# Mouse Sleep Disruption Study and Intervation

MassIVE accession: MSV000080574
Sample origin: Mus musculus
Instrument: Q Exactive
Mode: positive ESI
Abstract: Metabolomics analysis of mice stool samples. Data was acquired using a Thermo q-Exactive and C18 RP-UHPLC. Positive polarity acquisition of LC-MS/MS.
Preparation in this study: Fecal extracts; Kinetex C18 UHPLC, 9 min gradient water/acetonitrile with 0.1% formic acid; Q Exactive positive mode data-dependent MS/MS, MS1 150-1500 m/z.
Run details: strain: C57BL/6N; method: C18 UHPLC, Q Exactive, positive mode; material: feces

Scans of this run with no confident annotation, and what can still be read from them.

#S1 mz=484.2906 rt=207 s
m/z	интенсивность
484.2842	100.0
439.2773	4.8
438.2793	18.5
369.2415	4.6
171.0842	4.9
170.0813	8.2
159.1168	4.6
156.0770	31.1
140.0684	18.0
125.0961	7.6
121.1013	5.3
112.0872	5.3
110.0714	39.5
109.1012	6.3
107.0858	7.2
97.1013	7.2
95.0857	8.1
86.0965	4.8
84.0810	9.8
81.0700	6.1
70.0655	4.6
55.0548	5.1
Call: By mass alone: 110.0714 C5H8N3+, 95.0857 C7H11+, 84.0810 C5H10N+.

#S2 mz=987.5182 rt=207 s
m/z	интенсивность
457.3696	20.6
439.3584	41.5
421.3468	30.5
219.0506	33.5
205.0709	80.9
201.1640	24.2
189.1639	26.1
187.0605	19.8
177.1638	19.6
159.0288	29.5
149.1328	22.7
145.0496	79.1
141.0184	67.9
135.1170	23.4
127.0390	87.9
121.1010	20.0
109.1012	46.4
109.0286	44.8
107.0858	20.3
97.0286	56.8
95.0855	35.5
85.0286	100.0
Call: By mass alone: 127.0390 C6H7O3+, 97.0286 C5H5O2+, 85.0286 C4H5O2+.

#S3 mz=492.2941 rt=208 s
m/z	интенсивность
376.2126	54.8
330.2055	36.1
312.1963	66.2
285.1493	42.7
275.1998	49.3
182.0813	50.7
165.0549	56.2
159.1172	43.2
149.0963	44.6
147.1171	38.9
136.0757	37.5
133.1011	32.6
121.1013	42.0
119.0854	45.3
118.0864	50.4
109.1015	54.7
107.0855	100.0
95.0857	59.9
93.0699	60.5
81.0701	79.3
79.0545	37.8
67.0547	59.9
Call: Main product ions: 312.1963 C20H26NO2+, 107.0855 C8H11+, 93.0699 C7H9+, 81.0701 C6H9+. Ion C27H42NO7+, likely [M+H]+ of C27H41NO7; structure open.

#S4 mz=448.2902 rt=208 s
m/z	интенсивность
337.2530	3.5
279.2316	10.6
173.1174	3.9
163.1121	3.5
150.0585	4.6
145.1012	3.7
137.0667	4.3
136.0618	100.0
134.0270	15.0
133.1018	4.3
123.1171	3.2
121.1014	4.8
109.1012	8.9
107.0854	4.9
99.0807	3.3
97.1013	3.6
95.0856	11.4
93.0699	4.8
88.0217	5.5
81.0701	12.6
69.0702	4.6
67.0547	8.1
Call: By mass alone: 136.0618 C5H6N5+, 95.0856 C7H11+, 81.0701 C6H9+.

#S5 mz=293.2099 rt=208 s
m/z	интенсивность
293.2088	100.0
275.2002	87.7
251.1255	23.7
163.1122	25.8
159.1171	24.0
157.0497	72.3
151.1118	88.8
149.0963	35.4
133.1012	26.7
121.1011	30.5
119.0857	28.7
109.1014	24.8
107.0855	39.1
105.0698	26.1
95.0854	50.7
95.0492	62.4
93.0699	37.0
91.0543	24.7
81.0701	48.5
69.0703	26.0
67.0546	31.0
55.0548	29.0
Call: Neutral losses: H2O to 275.2002. By mass alone: 95.0854 C7H11+, 95.0492 C6H7O+, 81.0701 C6H9+.

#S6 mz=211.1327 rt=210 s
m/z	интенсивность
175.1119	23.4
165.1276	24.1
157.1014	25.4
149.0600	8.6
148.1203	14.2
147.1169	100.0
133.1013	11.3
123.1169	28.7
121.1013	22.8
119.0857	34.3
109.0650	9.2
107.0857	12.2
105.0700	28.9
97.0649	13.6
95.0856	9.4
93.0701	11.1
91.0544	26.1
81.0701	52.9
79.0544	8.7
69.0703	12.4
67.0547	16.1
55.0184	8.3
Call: Neutral losses: 2 H2O to 175.1119, CH2O2 to 165.1276, 3 H2O to 157.1014, CH2O2 + H2O to 147.1169. Fragment formulas: 147.1169 C11H15+, 123.1169 C9H15+, 119.0857 C9H11+, 105.0700 C8H9+, 91.0544 C7H7+, 81.0701 C6H9+. Tentatively the lipid FA 12:2;O2 (C12H20O4, [M+H-H2O]+).

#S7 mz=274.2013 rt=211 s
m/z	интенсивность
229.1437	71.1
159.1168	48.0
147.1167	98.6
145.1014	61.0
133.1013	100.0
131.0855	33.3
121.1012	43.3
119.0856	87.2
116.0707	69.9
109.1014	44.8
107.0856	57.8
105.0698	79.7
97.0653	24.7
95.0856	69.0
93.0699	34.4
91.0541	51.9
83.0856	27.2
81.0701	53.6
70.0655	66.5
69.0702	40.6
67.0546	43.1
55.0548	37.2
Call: Neutral losses: C2H7N to 229.1437. Main product ions: 229.1437 C12H21O4+, 147.1167 C11H15+, 119.0856 C9H11+, 105.0698 C8H9+. Ion C14H28NO4+, likely [M+H]+ of C14H27NO4; structure open.

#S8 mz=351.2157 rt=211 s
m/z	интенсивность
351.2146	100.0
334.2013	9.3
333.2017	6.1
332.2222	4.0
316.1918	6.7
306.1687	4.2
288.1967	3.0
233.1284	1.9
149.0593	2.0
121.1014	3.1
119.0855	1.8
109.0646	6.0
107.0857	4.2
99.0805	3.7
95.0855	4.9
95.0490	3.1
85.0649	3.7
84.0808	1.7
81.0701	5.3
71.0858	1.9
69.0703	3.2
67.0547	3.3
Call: By mass alone: 107.0857 C8H11+, 95.0855 C7H11+, 81.0701 C6H9+.

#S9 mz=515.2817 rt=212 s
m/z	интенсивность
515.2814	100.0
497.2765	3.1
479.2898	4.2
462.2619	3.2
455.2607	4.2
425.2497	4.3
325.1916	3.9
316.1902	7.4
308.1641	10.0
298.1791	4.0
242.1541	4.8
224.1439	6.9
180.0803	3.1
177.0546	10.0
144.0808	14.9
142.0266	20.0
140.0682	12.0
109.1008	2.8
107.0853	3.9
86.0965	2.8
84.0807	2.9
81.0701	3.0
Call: Neutral losses: C2H4O2 to 455.2607. By mass alone: 144.0808 C10H10N+, 107.0853 C8H11+, 81.0701 C6H9+.

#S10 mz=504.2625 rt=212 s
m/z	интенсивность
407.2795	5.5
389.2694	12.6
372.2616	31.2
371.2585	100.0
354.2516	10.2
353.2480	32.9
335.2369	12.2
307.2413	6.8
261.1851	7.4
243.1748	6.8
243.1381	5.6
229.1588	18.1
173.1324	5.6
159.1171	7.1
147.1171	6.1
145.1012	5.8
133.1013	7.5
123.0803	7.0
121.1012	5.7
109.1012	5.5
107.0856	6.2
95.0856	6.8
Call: Assigned ions: 261.1851 C17H25O2+, 229.1588 C16H21O+. Composition C24H42NO8S+; not identified further.

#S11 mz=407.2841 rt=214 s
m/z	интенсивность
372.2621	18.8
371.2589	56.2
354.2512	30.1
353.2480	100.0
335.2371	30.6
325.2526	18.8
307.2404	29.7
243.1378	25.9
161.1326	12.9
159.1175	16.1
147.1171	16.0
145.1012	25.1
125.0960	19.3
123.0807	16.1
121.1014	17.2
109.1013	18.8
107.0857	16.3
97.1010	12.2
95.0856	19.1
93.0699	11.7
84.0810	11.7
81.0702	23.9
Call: By mass alone: 145.1012 C11H13+, 95.0856 C7H11+, 81.0702 C6H9+.

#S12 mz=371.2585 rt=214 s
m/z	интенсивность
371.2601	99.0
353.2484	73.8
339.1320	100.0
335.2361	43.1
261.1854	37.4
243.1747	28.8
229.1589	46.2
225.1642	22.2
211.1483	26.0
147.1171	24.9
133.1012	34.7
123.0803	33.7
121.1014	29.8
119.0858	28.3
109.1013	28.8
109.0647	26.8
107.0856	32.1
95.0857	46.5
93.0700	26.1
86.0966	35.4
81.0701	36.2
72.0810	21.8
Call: Neutral losses: H2O to 353.2484. By mass alone: 95.0857 C7H11+, 86.0966 C5H12N+, 81.0701 C6H9+.

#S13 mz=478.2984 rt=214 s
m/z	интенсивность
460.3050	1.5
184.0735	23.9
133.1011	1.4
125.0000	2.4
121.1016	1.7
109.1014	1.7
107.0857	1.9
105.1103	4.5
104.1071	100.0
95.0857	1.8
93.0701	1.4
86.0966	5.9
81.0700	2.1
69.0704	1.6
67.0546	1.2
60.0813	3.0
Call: Best ion formula, uncertain: C27H44NO4S+. This ion alone may not settle the call.

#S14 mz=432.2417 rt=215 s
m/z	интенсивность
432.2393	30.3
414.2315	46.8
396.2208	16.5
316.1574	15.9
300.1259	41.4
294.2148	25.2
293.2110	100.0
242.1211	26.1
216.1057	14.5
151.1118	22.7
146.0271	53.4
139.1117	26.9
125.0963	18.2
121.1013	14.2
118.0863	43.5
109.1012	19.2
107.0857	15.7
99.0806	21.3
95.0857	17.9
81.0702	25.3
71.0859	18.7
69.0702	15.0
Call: Neutral losses: H2O to 414.2315, 2 H2O to 396.2208. Best ion formula, uncertain: C21H38NO6S+. This scan alone may not settle the call.

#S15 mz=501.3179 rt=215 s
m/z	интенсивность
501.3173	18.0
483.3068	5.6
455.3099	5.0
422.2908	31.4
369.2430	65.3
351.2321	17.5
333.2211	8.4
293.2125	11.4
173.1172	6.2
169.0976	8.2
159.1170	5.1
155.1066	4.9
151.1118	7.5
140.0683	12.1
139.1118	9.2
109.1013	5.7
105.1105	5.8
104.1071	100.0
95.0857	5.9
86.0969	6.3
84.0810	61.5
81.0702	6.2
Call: Tentative formulas, best first: C25H45N2O8+ 0.88. If right, neutral C25H44N2O8, [M+H]+. If C25H45N2O8+: assigned ions: 369.2430 C24H33O3+, 104.1071 C5H14NO+, 84.0810 C5H10N+.

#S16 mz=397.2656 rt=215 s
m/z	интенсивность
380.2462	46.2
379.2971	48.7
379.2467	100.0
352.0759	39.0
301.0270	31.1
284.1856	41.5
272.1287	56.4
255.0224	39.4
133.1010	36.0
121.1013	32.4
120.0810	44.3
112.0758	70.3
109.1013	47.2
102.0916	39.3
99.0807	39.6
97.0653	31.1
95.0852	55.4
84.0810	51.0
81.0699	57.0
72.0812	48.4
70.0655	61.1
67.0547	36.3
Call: By mass alone: 112.0758 C6H10NO+, 81.0699 C6H9+, 70.0655 C4H8N+.

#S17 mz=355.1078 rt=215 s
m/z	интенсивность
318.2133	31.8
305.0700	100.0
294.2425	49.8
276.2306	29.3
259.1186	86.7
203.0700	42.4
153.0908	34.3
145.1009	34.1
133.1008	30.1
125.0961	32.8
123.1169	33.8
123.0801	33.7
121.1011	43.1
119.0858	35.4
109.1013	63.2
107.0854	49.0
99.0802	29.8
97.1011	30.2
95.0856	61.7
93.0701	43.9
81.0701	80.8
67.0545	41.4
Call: Ion C14H19N4O5S+, likely [M+H]+ of C14H18N4O5S; structure open. This scan alone may not settle the call.

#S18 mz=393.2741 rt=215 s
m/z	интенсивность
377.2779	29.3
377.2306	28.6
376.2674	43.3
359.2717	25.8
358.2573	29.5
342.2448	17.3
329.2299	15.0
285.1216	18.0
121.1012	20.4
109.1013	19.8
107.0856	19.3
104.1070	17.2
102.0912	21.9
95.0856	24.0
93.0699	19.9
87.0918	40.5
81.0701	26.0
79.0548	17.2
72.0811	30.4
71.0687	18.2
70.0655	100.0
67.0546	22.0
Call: Best ion formula, uncertain: C22H37N2O4+. This scan alone may not settle the call.

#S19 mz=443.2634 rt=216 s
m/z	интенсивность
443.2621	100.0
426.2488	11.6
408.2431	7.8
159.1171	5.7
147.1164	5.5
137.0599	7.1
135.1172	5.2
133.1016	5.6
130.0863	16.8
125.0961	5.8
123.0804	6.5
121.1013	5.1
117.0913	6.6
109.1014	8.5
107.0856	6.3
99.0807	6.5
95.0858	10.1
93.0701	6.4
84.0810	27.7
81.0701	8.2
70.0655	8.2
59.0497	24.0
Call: By mass alone: 95.0858 C7H11+, 84.0810 C5H10N+, 59.0497 C3H7O+.

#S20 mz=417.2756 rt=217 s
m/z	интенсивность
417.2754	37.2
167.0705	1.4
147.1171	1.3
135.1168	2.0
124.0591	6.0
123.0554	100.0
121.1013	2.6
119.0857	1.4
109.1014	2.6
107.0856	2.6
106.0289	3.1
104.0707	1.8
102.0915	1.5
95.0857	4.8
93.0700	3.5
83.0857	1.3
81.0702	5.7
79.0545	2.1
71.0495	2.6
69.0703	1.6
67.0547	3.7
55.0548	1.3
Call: By mass alone: 123.0554 C6H7N2O+, 81.0702 C6H9+. Tentative formulas, best first: C24H37N2O4+ 0.49.

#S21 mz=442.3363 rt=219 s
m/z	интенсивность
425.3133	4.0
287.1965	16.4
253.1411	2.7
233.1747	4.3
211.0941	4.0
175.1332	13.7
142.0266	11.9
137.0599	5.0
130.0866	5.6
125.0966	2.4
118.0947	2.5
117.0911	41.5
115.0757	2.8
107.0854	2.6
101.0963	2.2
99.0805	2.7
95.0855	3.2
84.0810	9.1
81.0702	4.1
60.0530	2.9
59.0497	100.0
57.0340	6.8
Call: Fragments: 117.0911 C6H13O2+, 59.0497 C3H7O+. Likely PPG (7), CC(O)COC(C)COC(C)COC(C)COC(C)COC(C)COC(C)CO (C21H44O8, [M+NH4]+). Class: Organooxygen compounds.
Candidates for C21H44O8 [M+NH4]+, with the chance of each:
  PPG (7), CC(O)COC(C)COC(C)COC(C)COC(C)COC(C)COC(C)CO, p=81%
  CC(O)COCC(C)OCC(C)OCC(C)OCC(C)OCC(C)OCC(C)O, p=3%
  not listed, p=16%

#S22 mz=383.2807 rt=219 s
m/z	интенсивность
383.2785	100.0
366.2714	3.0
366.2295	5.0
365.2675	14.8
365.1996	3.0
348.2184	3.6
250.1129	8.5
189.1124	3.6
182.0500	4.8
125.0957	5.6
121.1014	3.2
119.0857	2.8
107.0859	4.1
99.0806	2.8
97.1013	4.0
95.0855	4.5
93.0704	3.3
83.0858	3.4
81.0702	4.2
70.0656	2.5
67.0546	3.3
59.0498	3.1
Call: By mass alone: 107.0859 C8H11+, 95.0855 C7H11+, 81.0702 C6H9+.
